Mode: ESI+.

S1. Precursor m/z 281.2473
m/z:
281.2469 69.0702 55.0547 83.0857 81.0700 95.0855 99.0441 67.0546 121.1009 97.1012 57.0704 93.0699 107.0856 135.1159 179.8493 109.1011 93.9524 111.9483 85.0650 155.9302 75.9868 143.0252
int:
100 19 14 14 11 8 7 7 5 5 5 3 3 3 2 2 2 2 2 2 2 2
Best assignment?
Composition C18H33O2+; not identified further. RT 978 s.
Peaks: m/z 281.2469 C18H33O2+ precursor; m/z 135.1159 C10H15+; m/z 121.1009 C9H13+; m/z 109.1011 C8H13+; m/z 107.0856 C8H11+; m/z 99.0441 C5H7O2+; m/z 97.1012 C7H13+; m/z 95.0855 C7H11+; m/z 93.0699 C7H9+; m/z 85.0650 C5H9O+; m/z 83.0857 C6H11+; m/z 81.0700 C6H9+; m/z 69.0702 C5H9+; m/z 67.0546 C5H7+; m/z 57.0704 C4H9+; m/z 55.0547 C4H7+

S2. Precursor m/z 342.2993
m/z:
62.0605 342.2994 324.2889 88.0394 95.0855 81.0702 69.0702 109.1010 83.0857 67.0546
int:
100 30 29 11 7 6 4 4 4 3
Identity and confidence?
C20H40NO3+; most likely C20H39NO3 as [M+H]+. No structure assigned. RT 979 s.
Peaks: m/z 342.2994 C20H40NO3+ precursor; m/z 324.2889 C20H38NO2+ loss of H2O; m/z 109.1010 C8H13+; m/z 95.0855 C7H11+; m/z 88.0394 C3H6NO2+; m/z 81.0702 C6H9+; m/z 69.0702 C5H9+; m/z 62.0605 C2H8NO+

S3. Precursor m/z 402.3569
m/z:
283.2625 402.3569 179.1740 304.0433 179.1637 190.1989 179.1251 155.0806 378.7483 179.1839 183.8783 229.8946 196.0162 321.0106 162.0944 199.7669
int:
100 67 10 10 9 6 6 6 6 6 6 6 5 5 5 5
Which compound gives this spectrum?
Best ion formula, uncertain: C23H48NO4+. RT 980 s.
Peaks: m/z 402.3569 C23H48NO4+ precursor; m/z 283.2625 C18H35O2+

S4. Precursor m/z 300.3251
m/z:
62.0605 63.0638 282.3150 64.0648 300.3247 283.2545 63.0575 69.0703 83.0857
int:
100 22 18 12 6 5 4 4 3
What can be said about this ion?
Best ion formula, uncertain: C19H42NO+. RT 985 s.
Peaks: m/z 300.3247 C19H42NO+ precursor; m/z 282.3150 C19H40N+ loss of H2O; m/z 62.0605 C2H8NO+

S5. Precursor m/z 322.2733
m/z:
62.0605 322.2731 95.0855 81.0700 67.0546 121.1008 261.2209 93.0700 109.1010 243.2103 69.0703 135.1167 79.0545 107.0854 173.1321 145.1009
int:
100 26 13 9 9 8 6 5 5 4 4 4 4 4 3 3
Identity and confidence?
Tentatively the lipid NAE 18:3 (C20H35NO2, [M+H]+). RT 993 s.
Peaks: m/z 322.2731 C20H36NO2+ precursor; m/z 261.2209 C18H29O+ loss of C2H7NO; m/z 243.2103 C18H27+ loss of C2H9NO2; m/z 135.1167 C10H15+; m/z 121.1008 C9H13+; m/z 109.1010 C8H13+; m/z 95.0855 C7H11+; m/z 93.0700 C7H9+; m/z 81.0700 C6H9+; m/z 69.0703 C5H9+; m/z 67.0546 C5H7+; m/z 62.0605 C2H8NO+

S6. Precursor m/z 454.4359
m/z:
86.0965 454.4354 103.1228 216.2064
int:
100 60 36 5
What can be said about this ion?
Small ions: 103.1228 C5H15N2+, 86.0965 C5H12N+. Often a marker: 86.0965 (leucine or isoleucine immonium); isomers are possible. Formula candidates: C27H56N3O2+, score 0.35. RT 996 s.

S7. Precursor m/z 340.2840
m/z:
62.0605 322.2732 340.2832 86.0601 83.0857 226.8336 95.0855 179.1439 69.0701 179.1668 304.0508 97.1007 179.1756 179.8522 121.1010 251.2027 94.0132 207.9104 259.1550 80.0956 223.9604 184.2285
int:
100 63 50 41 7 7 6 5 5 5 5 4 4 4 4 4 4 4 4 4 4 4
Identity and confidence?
Likely the lipid NAE 18:2;O (C20H37NO3, [M+H]+). RT 998 s.
Peaks: m/z 340.2832 C20H38NO3+ precursor; m/z 322.2732 C20H36NO2+ loss of H2O; m/z 121.1010 C9H13+; m/z 97.1007 C7H13+; m/z 95.0855 C7H11+; m/z 86.0601 C4H8NO+; m/z 83.0857 C6H11+; m/z 69.0701 C5H9+; m/z 62.0605 C2H8NO+

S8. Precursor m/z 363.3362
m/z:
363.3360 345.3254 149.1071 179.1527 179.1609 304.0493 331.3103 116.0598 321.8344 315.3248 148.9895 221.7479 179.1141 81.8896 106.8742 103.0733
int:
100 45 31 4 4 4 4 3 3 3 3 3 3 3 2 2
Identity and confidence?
Best ion formula, uncertain: C23H43N2O+. A better scan would help confirm this. RT 999 s.
Peaks: m/z 363.3360 C23H43N2O+ precursor; m/z 345.3254 C23H41N2+ loss of H2O; m/z 331.3103 C22H39N2+ loss of CH4O; m/z 149.1071 C9H13N2+

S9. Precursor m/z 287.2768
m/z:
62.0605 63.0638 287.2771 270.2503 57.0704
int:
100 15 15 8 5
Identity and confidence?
Tentatively Pentadecanoyl Ethanolamide, CCCCCCCCCCCCCCC(=O)NCCO or a related isomer (C17H35NO2, [M+H]+). The selected precursor is its M+1 isotope peak. RT 1000 s.

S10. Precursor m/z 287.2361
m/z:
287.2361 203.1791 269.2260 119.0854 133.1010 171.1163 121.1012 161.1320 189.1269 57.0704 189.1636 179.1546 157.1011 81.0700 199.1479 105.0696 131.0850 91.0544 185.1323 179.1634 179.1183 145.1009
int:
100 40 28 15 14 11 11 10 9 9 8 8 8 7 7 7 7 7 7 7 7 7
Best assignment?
Tentatively the lipid FA 20:4 (C20H32O2, [M+H-H2O]+). RT 1005 s.
Peaks: m/z 287.2361 C20H31O+ precursor; m/z 269.2260 C20H29+ loss of H2O; m/z 203.1791 C15H23+ loss of C5H8O; m/z 199.1479 C15H19+ loss of C5H12O; m/z 189.1636 C14H21+ loss of C6H10O; m/z 189.1269 C13H17O+ loss of C7H14; m/z 185.1323 C14H17+; m/z 171.1163 C13H15+; m/z 161.1320 C12H17+; m/z 157.1011 C12H13+; m/z 145.1009 C11H13+; m/z 133.1010 C10H13+; m/z 131.0850 C10H11+; m/z 121.1012 C9H13+; m/z 119.0854 C9H11+; m/z 105.0696 C8H9+; m/z 91.0544 C7H7+; m/z 81.0700 C6H9+; m/z 57.0704 C4H9+

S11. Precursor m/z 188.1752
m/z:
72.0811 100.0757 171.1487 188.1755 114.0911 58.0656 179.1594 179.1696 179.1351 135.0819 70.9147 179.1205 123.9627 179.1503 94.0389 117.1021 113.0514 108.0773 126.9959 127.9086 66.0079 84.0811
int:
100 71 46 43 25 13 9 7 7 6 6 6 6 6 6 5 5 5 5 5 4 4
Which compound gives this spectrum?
Likely N8-Acetylspermidine, CC(=O)NCCCCNCCCN or a close isomer (C9H21N3O, [M+H]+). RT 1006 s.
Candidates for C9H21N3O [M+H]+, with the chance of each: 0.30 N1-Acetylspermidine, CC(=O)NCCCNCCCCN; 0.06 N8-Acetylspermidine, CC(=O)NCCCCNCCCN; 0.64 other
Peaks: m/z 188.1755 C9H22N3O+ precursor; m/z 171.1487 C9H19N2O+ loss of NH3; m/z 117.1021 C5H13N2O+ loss of C4H9N; m/z 114.0911 C6H12NO+ loss of C3H10N2; m/z 100.0757 C5H10NO+ loss of C4H12N2; m/z 84.0811 C5H10N+; m/z 72.0811 C4H10N+; m/z 58.0656 C3H8N+

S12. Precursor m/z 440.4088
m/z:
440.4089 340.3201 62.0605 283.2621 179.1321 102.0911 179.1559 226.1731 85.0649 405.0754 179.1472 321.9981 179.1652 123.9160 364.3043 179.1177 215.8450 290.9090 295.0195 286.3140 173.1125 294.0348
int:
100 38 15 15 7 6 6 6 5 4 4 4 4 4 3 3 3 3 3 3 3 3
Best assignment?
Best ion formula, uncertain: C27H54NO3+. RT 1020 s.
Peaks: m/z 440.4089 C27H54NO3+ precursor; m/z 340.3201 C21H42NO2+; m/z 283.2621 C18H35O2+; m/z 102.0911 C5H12NO+; m/z 85.0649 C5H9O+; m/z 62.0605 C2H8NO+

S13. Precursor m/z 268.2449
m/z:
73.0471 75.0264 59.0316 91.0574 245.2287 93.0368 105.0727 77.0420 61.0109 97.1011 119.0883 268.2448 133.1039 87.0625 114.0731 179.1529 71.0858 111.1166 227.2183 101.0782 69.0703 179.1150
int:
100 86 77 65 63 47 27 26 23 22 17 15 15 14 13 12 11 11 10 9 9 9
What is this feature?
No confident match or formula. RT 1022 s.

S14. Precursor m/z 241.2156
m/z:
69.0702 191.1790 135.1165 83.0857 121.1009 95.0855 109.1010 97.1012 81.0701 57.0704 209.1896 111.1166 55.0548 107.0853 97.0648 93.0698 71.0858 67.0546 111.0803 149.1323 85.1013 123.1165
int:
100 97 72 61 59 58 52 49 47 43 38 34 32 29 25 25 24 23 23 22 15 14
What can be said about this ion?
C15H29O2+; most likely C15H28O2 as [M+H]+. No structure assigned. Likely class: Fatty Acyls. RT 1026 s.
Peaks: m/z 209.1896 C14H25O+ loss of CH4O; m/z 191.1790 C14H23+ loss of CH6O2; m/z 123.1165 C9H15+; m/z 121.1009 C9H13+; m/z 111.1166 C8H15+; m/z 111.0803 C7H11O+; m/z 109.1010 C8H13+; m/z 107.0853 C8H11+; m/z 97.1012 C7H13+; m/z 97.0648 C6H9O+; m/z 95.0855 C7H11+; m/z 93.0698 C7H9+; m/z 85.1013 C6H13+; m/z 83.0857 C6H11+; m/z 81.0701 C6H9+; m/z 71.0858 C5H11+; m/z 69.0702 C5H9+; m/z 67.0546 C5H7+; m/z 57.0704 C4H9+; m/z 55.0548 C4H7+

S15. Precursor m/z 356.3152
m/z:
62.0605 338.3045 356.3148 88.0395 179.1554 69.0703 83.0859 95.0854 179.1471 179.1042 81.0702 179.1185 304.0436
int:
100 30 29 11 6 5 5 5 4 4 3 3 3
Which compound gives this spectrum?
Tentatively the lipid NAE 19:1;O (C21H41NO3, [M+H]+). RT 1027 s.
Peaks: m/z 356.3148 C21H42NO3+ precursor; m/z 338.3045 C21H40NO2+ loss of H2O; m/z 95.0854 C7H11+; m/z 88.0395 C3H6NO2+; m/z 83.0859 C6H11+; m/z 69.0703 C5H9+; m/z 62.0605 C2H8NO+

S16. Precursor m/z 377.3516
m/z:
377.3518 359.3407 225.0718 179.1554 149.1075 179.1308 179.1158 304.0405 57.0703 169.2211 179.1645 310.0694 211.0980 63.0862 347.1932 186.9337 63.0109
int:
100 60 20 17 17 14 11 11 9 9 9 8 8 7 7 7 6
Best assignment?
Composition C24H45N2O+; not identified further. A better scan would help confirm this. RT 1031 s.

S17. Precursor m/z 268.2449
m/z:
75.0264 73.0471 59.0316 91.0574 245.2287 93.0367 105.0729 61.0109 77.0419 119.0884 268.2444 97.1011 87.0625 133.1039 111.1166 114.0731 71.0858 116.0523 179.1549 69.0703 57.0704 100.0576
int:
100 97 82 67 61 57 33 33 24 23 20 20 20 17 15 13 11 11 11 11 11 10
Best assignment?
Unknown. RT 1047 s.

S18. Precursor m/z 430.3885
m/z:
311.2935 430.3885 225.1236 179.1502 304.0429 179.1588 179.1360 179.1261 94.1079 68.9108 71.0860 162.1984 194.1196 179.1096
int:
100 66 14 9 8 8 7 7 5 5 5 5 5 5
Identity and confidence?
Formula candidates: C25H52NO4+, score 0.11. RT 1051 s.

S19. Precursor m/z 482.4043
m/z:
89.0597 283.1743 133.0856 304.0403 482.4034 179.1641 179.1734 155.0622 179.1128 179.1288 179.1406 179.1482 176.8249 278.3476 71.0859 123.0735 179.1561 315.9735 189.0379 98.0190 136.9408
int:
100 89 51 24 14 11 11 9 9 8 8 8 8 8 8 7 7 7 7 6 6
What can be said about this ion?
Best ion formula, uncertain: C25H56NO7+. The call may need more than this one scan. RT 1052 s.
Candidates for C25H52O7 [M+NH4]+, with the chance of each: 0.18 CCCCCCCCCCCCCOCCOCCOCCOCCOCCOCCO; 0.07 CCCCCCCCCCCC(C)OCCOCCOCCOCCOCCOCCO (in silico); 0.75 other
Peaks: m/z 482.4034 C25H56NO7+ precursor; m/z 283.1743 C12H27O7+; m/z 71.0859 C5H11+

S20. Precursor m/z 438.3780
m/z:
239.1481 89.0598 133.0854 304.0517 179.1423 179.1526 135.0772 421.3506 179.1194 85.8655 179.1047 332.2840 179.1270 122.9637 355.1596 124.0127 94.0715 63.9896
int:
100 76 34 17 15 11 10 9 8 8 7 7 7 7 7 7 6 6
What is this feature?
Best ion formula, uncertain: C23H52NO6+. The call may need more than this one scan. RT 1054 s.
Candidates for C23H48O6 [M+NH4]+, with the chance of each: 0.10 2-[2-[2-[2-(2-tridecoxyethoxy)ethoxy]ethoxy]ethoxy]ethanol, CCCCCCCCCCCCCOCCOCCOCCOCCOCCO; 0.06 CCCCCCCCCCCC(C)OCCOCCOCCOCCOCCO (in silico); 0.84 other
Peaks: m/z 421.3506 C23H49O6+ loss of NH3; m/z 239.1481 C10H23O6+; m/z 179.1423 C12H19O+; m/z 179.1270 C8H19O4+

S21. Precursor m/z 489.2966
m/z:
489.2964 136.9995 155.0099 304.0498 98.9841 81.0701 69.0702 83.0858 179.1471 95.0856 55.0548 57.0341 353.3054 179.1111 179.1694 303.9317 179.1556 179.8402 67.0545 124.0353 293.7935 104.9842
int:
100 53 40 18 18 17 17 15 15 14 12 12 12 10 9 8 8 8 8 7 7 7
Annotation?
Best ion formula, uncertain: C25H46O7P+. RT 1054 s.
Peaks: m/z 489.2964 C25H46O7P+ precursor; m/z 155.0099 C3H8O5P+; m/z 136.9995 C3H6O4P+; m/z 98.9841 H4O4P+; m/z 95.0856 C7H11+; m/z 83.0858 C6H11+; m/z 81.0701 C6H9+; m/z 69.0702 C5H9+; m/z 67.0545 C5H7+; m/z 57.0341 C3H5O+; m/z 55.0548 C4H7+

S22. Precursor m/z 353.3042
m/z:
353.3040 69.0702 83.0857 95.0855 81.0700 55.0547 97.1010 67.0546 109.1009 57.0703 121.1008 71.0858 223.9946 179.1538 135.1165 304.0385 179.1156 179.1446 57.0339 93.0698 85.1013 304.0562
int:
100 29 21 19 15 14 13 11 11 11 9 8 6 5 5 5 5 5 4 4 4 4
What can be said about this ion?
Likely the lipid MG 19:1 (C22H42O4, [M+H-H2O]+). RT 1058 s.
Peaks: m/z 353.3040 C22H41O3+ precursor; m/z 135.1165 C10H15+; m/z 121.1008 C9H13+; m/z 109.1009 C8H13+; m/z 97.1010 C7H13+; m/z 95.0855 C7H11+; m/z 93.0698 C7H9+; m/z 85.1013 C6H13+; m/z 83.0857 C6H11+; m/z 81.0700 C6H9+; m/z 71.0858 C5H11+; m/z 69.0702 C5H9+; m/z 67.0546 C5H7+; m/z 57.0703 C4H9+; m/z 57.0339 C3H5O+; m/z 55.0547 C4H7+

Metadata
Method: positive ionization, MS/MS, C18 HPLC-HRMS
Run type: pooled QC
Data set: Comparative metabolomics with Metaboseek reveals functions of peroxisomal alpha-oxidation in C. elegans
Keywords: metabolomics, C. elegans, alpha-oxidation, beta-oxidation, peroxisome, comparative
MassIVE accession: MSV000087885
